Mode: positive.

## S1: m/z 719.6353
mz:369.352 int:100.00 [C27H45+]
mz:95.086 int:33.18 [C7H11+]
mz:91.928 int:32.52
mz:147.117 int:31.54 [C11H15+]
mz:59.061 int:30.66
mz:161.133 int:27.37 [C12H17+]
mz:81.071 int:25.34 [C6H9+]
mz:109.102 int:22.94 [C8H13+]
mz:135.117 int:21.51 [C10H15+]
mz:149.133 int:20.69 [C11H17+]
mz:91.935 int:12.66
mz:184.074 int:12.52
mz:93.070 int:11.65 [C7H9+]
mz:107.086 int:11.63 [C8H11+]
mz:175.149 int:11.29 [C13H19+]
mz:69.071 int:10.76 [C5H9+]
mz:370.356 int:10.01
mz:133.102 int:8.70 [C10H13+]
mz:243.211 int:8.55 [C18H27+]
mz:83.086 int:8.15 [C6H11+]
mz:121.102 int:7.58 [C9H13+]
mz:577.733 int:6.63
Assignment: [M+H]+ of C49H82O3; a weak lead is CCCCCc1oc(CCCCCCCCCCC(=O)OC2CCC3(C)C(=CCC4C3CCC3(C)C(C(C)CCCC(C)C)CCC43)C2)c(C)c1C or something close to it. Class: Steroids and steroid derivatives. (p = 0.51). It comes off at 17.2 min.
Possible structures for C49H82O3 [M+H]+ (probability): CCCCCc1oc(CCCCCCCCCCC(=O)OC2CCC3(C)C(=CCC4C3CCC3(C)C(C(C)CCCC(C)C)CCC43)C2)c(C)c1C 0.22; CCCc1oc(CCCCCCCCCCCCC(=O)OC2CCC3(C)C(=CCC4C3CCC3(C)C(C(C)CCCC(C)C)CCC43)C2)c(C)c1C 0.11; other 0.67

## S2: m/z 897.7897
mz:897.791 int:100.00 [precursor]
mz:95.086 int:33.84 [C7H11+]
mz:81.071 int:28.91 [C6H9+]
mz:67.055 int:22.72 [C5H7+]
mz:601.520 int:17.52
mz:109.102 int:15.82 [C8H13+]
mz:599.506 int:15.65 [C37H68NaO4+]
mz:91.930 int:15.48
mz:83.086 int:14.00 [C6H11+]
mz:69.071 int:13.75 [C5H9+]
mz:97.102 int:7.78 [C7H13+]
mz:71.086 int:6.99 [C5H11+]
mz:600.508 int:5.76
mz:121.102 int:5.30 [C9H13+]
mz:135.117 int:5.20 [C10H15+]
mz:79.055 int:4.77 [C6H7+]
mz:93.070 int:4.72 [C7H9+]
mz:85.102 int:4.48 [C6H13+]
mz:123.117 int:4.48 [C9H15+]
mz:739.579 int:4.02
mz:119.086 int:3.93 [C9H11+]
mz:90.977 int:3.89
Assignment: Tentative composition C56H106NaO6+. (p = 0.57). It comes off at 17.2 min.

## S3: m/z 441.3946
mz:59.061 int:100.00
mz:71.086 int:55.76 [C5H11+]
mz:129.055 int:52.49 [C6H9O3+]
mz:101.060 int:46.56 [C5H9O2+]
mz:111.045 int:45.85 [C6H7O2+]
mz:57.071 int:44.60 [C4H9+]
mz:147.066 int:30.13 [C6H11O4+]
mz:85.102 int:26.42 [C6H13+]
mz:88.113 int:20.95
mz:102.128 int:7.67
mz:241.180 int:6.40 [C14H25O3+]
mz:55.055 int:5.45 [C4H7+]
mz:311.258 int:5.15 [C19H35O3+]
mz:83.050 int:4.88 [C5H7O+]
mz:132.139 int:4.32
mz:91.929 int:4.28
mz:87.045 int:3.52
mz:112.858 int:3.03
mz:58.935 int:2.58
Assignment: Ion C27H53O4+, likely [M+H]+ of C27H52O4; structure open. Class: Fatty Acyls. (p = 0.90). It comes off at 17.2 min.
Possible structures for C27H52O4 [M+H]+ (probability): CCCCCCCCCCCCCOC(=O)CCCCC(=O)OCCCCCCCC (in silico) 0.14; other 0.86

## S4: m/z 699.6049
mz:699.607 int:100.00 [precursor]
mz:303.229 int:18.63 [C18H32NaO2+]
mz:91.930 int:12.02
mz:161.133 int:2.66 [C12H17+]
mz:147.117 int:2.56 [C11H15+]
mz:73.029 int:2.52 [C3H5O2+]
mz:95.086 int:2.13 [C7H11+]
mz:60.045 int:2.01
mz:397.386 int:1.76
mz:282.280 int:1.75
mz:81.071 int:1.54 [C6H9+]
mz:482.360 int:1.47
mz:80.949 int:1.45
mz:57.071 int:1.45 [C4H9+]
mz:288.978 int:1.45
mz:227.968 int:1.37
mz:171.913 int:1.33
mz:69.071 int:1.30 [C5H9+]
mz:90.978 int:1.25
Assignment: [M+Na]+ of C47H80O2; a weak lead is SE 29:1/18:2, CCCCCC=CCC=CCCCCCCCC(=O)OC1CCC2(C)C(=CCC3C2CCC2(C)C(C(C)CCC(CC)C(C)C)CCC32)C1 or something close to it. Class: Steroids and steroid derivatives. (p = 0.58). It comes off at 17.2 min.
Possible structures for C47H80O2 [M+Na]+ (probability): SE 29:1/18:2, CCCCCC=CCC=CCCCCCCCC(=O)OC1CCC2(C)C(=CCC3C2CCC2(C)C(C(C)CCC(CC)C(C)C)CCC32)C1 0.58; other 0.42

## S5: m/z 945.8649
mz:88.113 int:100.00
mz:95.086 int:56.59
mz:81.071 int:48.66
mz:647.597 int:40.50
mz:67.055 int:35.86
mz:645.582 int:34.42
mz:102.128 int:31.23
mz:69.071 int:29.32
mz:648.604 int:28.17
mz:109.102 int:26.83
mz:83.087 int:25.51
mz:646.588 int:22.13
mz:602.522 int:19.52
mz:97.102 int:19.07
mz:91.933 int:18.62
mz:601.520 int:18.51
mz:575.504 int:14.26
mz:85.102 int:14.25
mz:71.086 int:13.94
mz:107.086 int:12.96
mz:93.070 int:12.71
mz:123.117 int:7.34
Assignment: Composition C60H114NO6+; not identified further. Class: Glycerolipids. What was isolated is the M+1 isotope of that ion. (p = 0.92). It comes off at 17.2 min.

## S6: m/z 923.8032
mz:923.807 int:100.00 [precursor]
mz:88.113 int:39.28
mz:95.086 int:18.71 [C7H11+]
mz:81.071 int:13.96 [C6H9+]
mz:83.086 int:7.49 [C6H11+]
mz:109.102 int:7.47 [C8H13+]
mz:67.055 int:7.21 [C5H7+]
mz:97.102 int:6.72 [C7H13+]
mz:121.102 int:6.04 [C9H13+]
mz:627.535 int:5.20
mz:626.021 int:5.13
mz:102.128 int:4.86
mz:71.086 int:4.37 [C5H11+]
mz:69.071 int:4.14 [C5H9+]
mz:105.070 int:4.02 [C8H9+]
mz:195.833 int:3.95
mz:123.117 int:3.70 [C9H15+]
mz:91.055 int:3.25 [C7H7+]
Assignment: Tentative composition C58H108NaO6+. Class: Glycerolipids. This scan alone may not settle the call. (p = 0.88). It comes off at 17.2 min.

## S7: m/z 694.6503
mz:397.384 int:100.00 [C29H49+]
mz:147.117 int:27.29 [C11H15+]
mz:161.133 int:22.77 [C12H17+]
mz:398.387 int:21.25
mz:95.086 int:19.40 [C7H11+]
mz:109.102 int:17.87 [C8H13+]
mz:81.071 int:15.89 [C6H9+]
mz:135.117 int:14.37 [C10H15+]
mz:175.149 int:11.48 [C13H19+]
mz:149.133 int:9.70 [C11H17+]
mz:69.071 int:8.59 [C5H9+]
mz:121.102 int:8.18 [C9H13+]
mz:123.117 int:8.18 [C9H15+]
mz:133.102 int:7.81 [C10H13+]
mz:71.086 int:7.76 [C5H11+]
mz:85.102 int:7.21 [C6H13+]
mz:105.071 int:7.20 [C8H9+]
mz:83.086 int:7.03 [C6H11+]
mz:93.071 int:6.87 [C7H9+]
mz:119.086 int:6.66 [C9H11+]
mz:97.102 int:6.59 [C7H13+]
mz:107.086 int:6.37 [C8H11+]
Assignment: Ion C47H84NO2+, likely [M+NH4]+ of C47H80O2; structure open. Class: Steroids and steroid derivatives. (p = 0.98). It comes off at 17.3 min.
Possible structures for C47H80O2 [M+NH4]+ (probability): CCCCCCCCC=CCC=CCCCCC(=O)OC1CCC2(C)C(=CCC3C2CCC2(C)C(C(C)CCC(CC)C(C)C)CCC32)C1 (in silico) 0.12; CCCCCCCCCC=CC=CCCCCCC(=O)OC1CCC2(C)C(=CCC3C2CCC2(C)C(C(C)CCC(C)C(C)C)CCC32)C1 0.04; other 0.84

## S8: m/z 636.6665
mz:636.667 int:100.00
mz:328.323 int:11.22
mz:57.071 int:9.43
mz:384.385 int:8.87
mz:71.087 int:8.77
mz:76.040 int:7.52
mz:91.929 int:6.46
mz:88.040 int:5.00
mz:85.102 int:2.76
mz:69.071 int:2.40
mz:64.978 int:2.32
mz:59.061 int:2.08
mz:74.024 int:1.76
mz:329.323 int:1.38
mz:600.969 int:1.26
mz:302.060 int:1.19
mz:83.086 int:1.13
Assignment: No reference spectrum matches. Tentative formulas, best first: C42H86NO2+ (79% of fragment height). If C42H86NO2+: fragments: 384.385 C24H50NO2+, 328.323 C20H42NO2+, 88.040 C3H6NO2+, 85.102 C6H13+, 83.086 C6H11+, 76.040 C2H6NO2+, 74.024 C2H4NO2+, 71.087 C5H11+, 69.071 C5H9+, 57.071 C4H9+. It comes off at 17.3 min.

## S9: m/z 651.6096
mz:81.071 int:100.00 [C6H9+]
mz:363.327 int:30.00 [C24H43O2+]
mz:369.352 int:23.10 [C27H45+]
mz:95.086 int:21.31 [C7H11+]
mz:109.102 int:17.47 [C8H13+]
mz:93.071 int:15.56 [C7H9+]
mz:651.613 int:11.16 [precursor]
mz:67.055 int:9.51 [C5H7+]
mz:79.055 int:9.51 [C6H7+]
mz:135.117 int:8.59 [C10H15+]
mz:107.086 int:8.55 [C8H11+]
mz:83.086 int:8.40 [C6H11+]
mz:69.071 int:7.86 [C5H9+]
mz:161.133 int:7.73 [C12H17+]
mz:147.117 int:7.51 [C11H15+]
mz:123.117 int:7.29 [C9H15+]
mz:375.327 int:7.06 [C25H43O2+]
mz:121.102 int:6.63 [C9H13+]
mz:97.102 int:6.39 [C7H13+]
mz:364.330 int:5.56
mz:133.102 int:5.54 [C10H13+]
mz:149.133 int:5.52 [C11H17+]
Assignment: Tentatively the lipid CE 18:1 (C45H78O2, [M+H]+). (p = 0.59). It comes off at 17.3 min.

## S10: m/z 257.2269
mz:257.227 int:100.00 [precursor]
mz:198.186 int:97.36
mz:161.133 int:26.49 [C12H17+ (loss of C7H12)]
mz:147.117 int:25.71 [C11H15+]
mz:95.086 int:25.15 [C7H11+]
mz:175.149 int:21.58 [C13H19+ (loss of C6H10)]
mz:135.117 int:21.23 [C10H15+]
mz:109.102 int:18.40 [C8H13+]
mz:81.071 int:17.68 [C6H9+]
mz:149.133 int:13.87 [C11H17+]
mz:201.164 int:13.18 [C15H21+ (loss of C4H8)]
mz:121.102 int:13.07 [C9H13+]
mz:107.086 int:12.93 [C8H11+]
mz:105.071 int:10.63 [C8H9+]
mz:93.071 int:10.25 [C7H9+]
mz:133.102 int:8.84 [C10H13+]
mz:67.055 int:7.92 [C5H7+]
mz:123.117 int:5.93 [C9H15+]
mz:119.086 int:5.72 [C9H11+]
mz:91.932 int:5.15
mz:106.066 int:5.14
mz:91.055 int:4.91 [C7H7+]
Assignment: Composition C19H29+; not identified further. (p = 0.97). It comes off at 17.3 min.
Possible structures (probability): CC12C=CCC1C1CC=C3CCCCC3(C)C1CC2 as [M+H]+ 0.21; Androstenol, CC12C=CCC1C1CCC3CC(O)CCC3(C)C1CC2 as [M+H-H2O]+ 0.07; Androstane-3,17-diol, CC12CCC3C(CCC4CC(O)CCC43C)C1CCC2O as [M+H-2H2O]+ 0.06; CC12CCCC=C1CCC1C2CCC2(C)C(O)CCC12 as [M+H-H2O]+ 0.04; other 0.62

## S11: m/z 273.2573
mz:141.001 int:100.00
mz:158.027 int:95.21
mz:273.258 int:94.24 [precursor]
mz:95.050 int:47.29
mz:214.090 int:44.58
mz:95.086 int:40.09 [C7H11+]
mz:147.117 int:34.16 [C11H15+]
mz:81.071 int:30.27 [C6H9+]
mz:109.102 int:25.05 [C8H13+]
mz:161.133 int:23.50 [C12H17+]
mz:107.086 int:22.60 [C8H11+]
mz:119.086 int:21.69 [C9H11+]
mz:121.102 int:20.51 [C9H13+]
mz:105.045 int:20.37
mz:133.102 int:20.19 [C10H13+]
mz:135.117 int:19.14 [C10H15+]
mz:105.070 int:18.27 [C8H9+]
mz:189.164 int:16.41 [C14H21+ (loss of C6H12)]
mz:217.195 int:16.25 [C16H25+ (loss of C4H8)]
mz:69.071 int:15.22 [C5H9+]
mz:93.071 int:15.15 [C7H9+]
mz:203.180 int:10.85 [C15H23+ (loss of C5H10)]
Assignment: Tentative composition C20H33+. (p = 0.74). It comes off at 17.3 min.

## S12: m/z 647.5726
mz:647.575 int:100.00 [precursor]
mz:279.230 int:23.45 [C16H32NaO2+]
mz:412.680 int:4.99
mz:107.086 int:4.30 [C8H11+]
mz:498.778 int:4.15
Assignment: [M+Na]+ of C43H76O2; a weak lead is Cholesteryl palmitate, CCCCCCCCCCCCCCCC(=O)OC1CCC2(C)C(=CCC3C2CCC2(C)C(C(C)CCCC(C)C)CCC32)C1 or something close to it. This scan alone may not settle the call. (p = 0.68). It comes off at 17.3 min.
Possible structures for C43H76O2 [M+Na]+ (probability): Cholesteryl palmitate, CCCCCCCCCCCCCCCC(=O)OC1CCC2(C)C(=CCC3C2CCC2(C)C(C(C)CCCC(C)C)CCC32)C1 0.37; CCCCCCCCCCCCCCCC(=O)OC=C(C)CCCC(C)C1CCC2C3CCC4CCCCC4(C)C3CCC12C 0.07; CCCCCCCCCCCCCCCC(=O)OCC12CCCCC1=CCC1C2CCC2(C)C(C(C)CCCC(C)C)CCC12 0.04; other 0.52

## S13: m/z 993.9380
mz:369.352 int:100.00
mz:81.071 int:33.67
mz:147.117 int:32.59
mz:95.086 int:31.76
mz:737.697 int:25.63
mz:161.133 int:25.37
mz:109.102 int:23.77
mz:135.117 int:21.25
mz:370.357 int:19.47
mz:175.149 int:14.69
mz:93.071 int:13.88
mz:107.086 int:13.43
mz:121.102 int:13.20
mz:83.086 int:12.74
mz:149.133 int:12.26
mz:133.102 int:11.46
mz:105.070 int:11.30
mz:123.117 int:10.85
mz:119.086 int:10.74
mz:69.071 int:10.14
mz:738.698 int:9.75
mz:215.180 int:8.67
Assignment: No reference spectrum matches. Formula: undetermined. Fragments with one fitting formula: 135.117 C10H15+, 133.102 C10H13+, 123.117 C9H15+, 121.102 C9H13+, 109.102 C8H13+, 107.086 C8H11+, 105.070 C8H9+, 95.086 C7H11+, 93.071 C7H9+, 83.086 C6H11+, 81.071 C6H9+, 69.071 C5H9+. It comes off at 17.3 min.

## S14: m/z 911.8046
mz:911.805 int:100.00 [precursor]
mz:95.086 int:11.69 [C7H11+]
mz:91.930 int:8.78
mz:71.086 int:8.47 [C5H11+]
mz:83.086 int:7.24 [C6H11+]
mz:85.102 int:6.47 [C6H13+]
mz:81.071 int:6.42 [C6H9+]
mz:69.071 int:5.62 [C5H9+]
mz:605.551 int:5.55
mz:627.536 int:5.12 [C39H72NaO4+]
mz:109.102 int:3.10 [C8H13+]
mz:67.055 int:3.09 [C5H7+]
mz:607.567 int:2.76
mz:97.102 int:2.67 [C7H13+]
mz:123.117 int:2.60 [C9H15+]
mz:121.102 int:2.27 [C9H13+]
mz:633.586 int:1.74
mz:247.245 int:1.41 [C18H31+]
mz:265.144 int:1.36
mz:351.732 int:1.33
mz:97.059 int:1.27
mz:133.856 int:1.24
Assignment: Ion C57H108NaO6+, likely [M+Na]+ of C57H108O6; structure open. Class: Glycerolipids. (p = 0.76). It comes off at 17.3 min.

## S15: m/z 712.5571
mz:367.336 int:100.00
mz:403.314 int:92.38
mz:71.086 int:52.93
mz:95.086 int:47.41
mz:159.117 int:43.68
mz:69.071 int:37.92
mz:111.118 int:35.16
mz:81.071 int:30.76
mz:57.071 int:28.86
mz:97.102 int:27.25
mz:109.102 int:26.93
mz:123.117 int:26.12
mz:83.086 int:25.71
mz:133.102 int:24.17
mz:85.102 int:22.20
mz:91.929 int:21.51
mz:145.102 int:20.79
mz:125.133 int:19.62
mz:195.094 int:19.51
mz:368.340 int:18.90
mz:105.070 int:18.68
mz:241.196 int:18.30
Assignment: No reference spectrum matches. Formula: undetermined. Fragments with one fitting formula: 133.102 C10H13+, 125.133 C9H17+, 123.117 C9H15+, 111.118 C8H15+, 109.102 C8H13+, 105.070 C8H9+, 97.102 C7H13+, 95.086 C7H11+, 85.102 C6H13+, 83.086 C6H11+, 81.071 C6H9+, 71.086 C5H11+, 69.071 C5H9+, 57.071 C4H9+. It comes off at 17.3 min.

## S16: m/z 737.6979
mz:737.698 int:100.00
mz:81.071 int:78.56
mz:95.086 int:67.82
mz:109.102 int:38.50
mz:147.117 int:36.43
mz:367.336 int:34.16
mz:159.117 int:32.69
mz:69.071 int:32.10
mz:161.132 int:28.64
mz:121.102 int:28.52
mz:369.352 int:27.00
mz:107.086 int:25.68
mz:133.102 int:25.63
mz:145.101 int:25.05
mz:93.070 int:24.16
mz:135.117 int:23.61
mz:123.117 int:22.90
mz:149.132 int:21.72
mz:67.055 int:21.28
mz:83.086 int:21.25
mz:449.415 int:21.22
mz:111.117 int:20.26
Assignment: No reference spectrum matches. Formula: undetermined. Fragments with one fitting formula: 135.117 C10H15+, 123.117 C9H15+, 121.102 C9H13+, 111.117 C8H15+, 109.102 C8H13+, 107.086 C8H11+, 95.086 C7H11+, 93.070 C7H9+, 83.086 C6H11+, 81.071 C6H9+, 69.071 C5H9+, 67.055 C5H7+. It comes off at 17.3 min.

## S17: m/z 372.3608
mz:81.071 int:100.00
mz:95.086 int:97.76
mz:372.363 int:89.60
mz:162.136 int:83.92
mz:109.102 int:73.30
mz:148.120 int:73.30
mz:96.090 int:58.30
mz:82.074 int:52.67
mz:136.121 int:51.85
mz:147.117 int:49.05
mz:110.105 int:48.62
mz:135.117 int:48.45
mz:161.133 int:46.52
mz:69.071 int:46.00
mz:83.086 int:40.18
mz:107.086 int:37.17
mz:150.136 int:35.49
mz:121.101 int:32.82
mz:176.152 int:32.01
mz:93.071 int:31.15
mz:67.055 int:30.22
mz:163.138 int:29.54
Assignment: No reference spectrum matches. Formula: undetermined. Fragments with one fitting formula: 161.133 C12H17+, 135.117 C10H15+, 121.101 C9H13+, 109.102 C8H13+, 107.086 C8H11+, 95.086 C7H11+, 93.071 C7H9+, 83.086 C6H11+, 81.071 C6H9+, 69.071 C5H9+, 67.055 C5H7+. It comes off at 17.4 min.

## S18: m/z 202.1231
mz:202.123 int:100.00 [precursor]
mz:174.092 int:40.65 [C11H12NO+ (loss of C2H4)]
mz:175.095 int:3.74
mz:95.086 int:3.33 [C7H11+]
mz:147.117 int:2.65 [C11H15+ (loss of C2HNO)]
mz:107.086 int:2.37 [C8H11+ (loss of C5H5NO)]
mz:121.102 int:1.87 [C9H13+ (loss of C4H3NO)]
mz:109.102 int:1.53
mz:173.084 int:1.50
mz:93.071 int:1.41
mz:81.071 int:1.36
mz:145.089 int:1.22
mz:105.071 int:1.21
mz:145.102 int:1.15
mz:133.102 int:1.11
mz:119.086 int:1.01
mz:102.092 int:0.97
mz:91.930 int:0.78
mz:67.055 int:0.62
mz:79.055 int:0.51
mz:159.117 int:0.50
Assignment: Ion C13H16NO+, likely [M+H]+ of C13H15NO; structure open. Class: Quinolines and derivatives. (p = 0.84). It comes off at 17.4 min.
Possible structures for C13H15NO [M+H]+ (probability): 6-ethoxy-2,4-dimethylquinoline, CCOc1ccc2nc(C)cc(C)c2c1 0.45; other 0.55

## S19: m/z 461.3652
mz:85.102 int:100.00 [C6H13+]
mz:149.024 int:91.06 [C8H5O3+]
mz:71.086 int:86.43 [C5H11+]
mz:57.071 int:71.48 [C4H9+]
mz:59.061 int:40.14
mz:99.117 int:10.83 [C7H15+]
mz:150.027 int:3.70
mz:91.929 int:3.63
mz:172.981 int:3.33
mz:91.934 int:3.17
mz:107.967 int:3.07
mz:86.105 int:2.96
mz:141.164 int:2.71
mz:167.034 int:2.65
mz:400.250 int:2.50
mz:234.853 int:2.37
mz:90.977 int:2.27
mz:167.083 int:2.26
mz:72.090 int:1.91
mz:101.061 int:1.88
Assignment: [M+H]+ of C29H48O4; a weak lead is CC(C)CCCCCCCCOC(=O)c1ccccc1C(=O)OCCCCCCCC(C)C or something close to it. Class: Benzene and substituted derivatives. (p = 0.51). It comes off at 17.4 min.
Possible structures for C29H48O4 [M+H]+ (probability): CC(C)CCCCCCCCOC(=O)c1ccccc1C(=O)OCCCCCCCC(C)C 0.08; 1-O-decyl 2-O-undecyl benzene-1,2-dicarboxylate, CCCCCCCCCCCOC(=O)c1ccccc1C(=O)OCCCCCCCCCC 0.08; CC(C)CCCCCCCCCCOC(=O)c1ccccc1C(=O)OCCCCCC(C)C 0.05; 1-O-decyl 2-O-(9-methyldecyl) benzene-1,2-dicarboxylate, CCCCCCCCCCOC(=O)c1ccccc1C(=O)OCCCCCCCCC(C)C 0.04; 2-O-(8-methylnonyl) 1-O-undecyl benzene-1,2-dicarboxylate, CCCCCCCCCCCOC(=O)c1ccccc1C(=O)OCCCCCCCC(C)C 0.03; other 0.72

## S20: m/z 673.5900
mz:673.591 int:100.00 [precursor]
mz:305.246 int:13.78 [C18H34NaO2+]
mz:369.351 int:2.61
mz:109.102 int:1.97 [C8H13+]
mz:149.133 int:1.74 [C11H17+]
mz:91.931 int:1.72
mz:147.117 int:1.70 [C11H15+]
mz:123.117 int:1.45 [C9H15+]
mz:135.117 int:1.36 [C10H15+]
mz:518.284 int:1.33
mz:306.744 int:1.22
mz:637.587 int:1.19
mz:69.071 int:1.15 [C5H9+]
mz:105.071 int:1.13 [C8H9+]
mz:423.365 int:1.12
mz:228.937 int:1.09
mz:81.071 int:1.06 [C6H9+]
mz:544.270 int:1.03
mz:95.086 int:1.02 [C7H11+]
mz:74.956 int:0.86
Assignment: Ion C45H78NaO2+, likely [M+Na]+ of C45H78O2; structure open. Class: Steroids and steroid derivatives. (p = 0.75). It comes off at 17.4 min.

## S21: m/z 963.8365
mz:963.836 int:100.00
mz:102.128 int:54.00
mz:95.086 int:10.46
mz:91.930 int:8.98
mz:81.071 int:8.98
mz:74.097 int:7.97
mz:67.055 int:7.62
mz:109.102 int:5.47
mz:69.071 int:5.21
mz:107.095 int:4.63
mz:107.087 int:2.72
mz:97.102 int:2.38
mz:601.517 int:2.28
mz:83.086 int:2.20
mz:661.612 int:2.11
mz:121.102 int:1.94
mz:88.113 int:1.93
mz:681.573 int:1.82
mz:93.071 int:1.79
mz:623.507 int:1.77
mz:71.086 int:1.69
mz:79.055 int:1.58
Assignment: Tentative composition C61H112NaO6+. It comes off at 17.4 min.

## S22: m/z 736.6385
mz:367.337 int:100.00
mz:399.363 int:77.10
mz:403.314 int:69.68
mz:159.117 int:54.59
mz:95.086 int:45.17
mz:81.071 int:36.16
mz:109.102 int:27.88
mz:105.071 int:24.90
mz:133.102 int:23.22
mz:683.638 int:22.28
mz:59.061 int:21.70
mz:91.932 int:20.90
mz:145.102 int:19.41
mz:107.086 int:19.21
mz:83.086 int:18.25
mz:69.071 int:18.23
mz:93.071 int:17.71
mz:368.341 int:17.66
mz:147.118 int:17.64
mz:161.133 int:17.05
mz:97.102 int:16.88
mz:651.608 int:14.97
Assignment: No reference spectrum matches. Formula: undetermined. Fragments with one fitting formula: 161.133 C12H17+, 147.118 C11H15+, 133.102 C10H13+, 109.102 C8H13+, 107.086 C8H11+, 105.071 C8H9+, 97.102 C7H13+, 95.086 C7H11+, 93.071 C7H9+, 83.086 C6H11+, 81.071 C6H9+, 69.071 C5H9+, 59.061 C2H7N2+. It comes off at 17.4 min.

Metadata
Species: Homo sapiens
Instrument: Q-Exactive
Study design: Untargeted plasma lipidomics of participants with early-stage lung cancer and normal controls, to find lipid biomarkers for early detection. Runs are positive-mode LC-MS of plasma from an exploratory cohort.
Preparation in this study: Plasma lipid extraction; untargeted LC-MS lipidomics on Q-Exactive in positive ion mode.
Clinical group: early-stage lung cancer
Method: positive mode LC-MS, Q-Exactive
Material: plasma
Project: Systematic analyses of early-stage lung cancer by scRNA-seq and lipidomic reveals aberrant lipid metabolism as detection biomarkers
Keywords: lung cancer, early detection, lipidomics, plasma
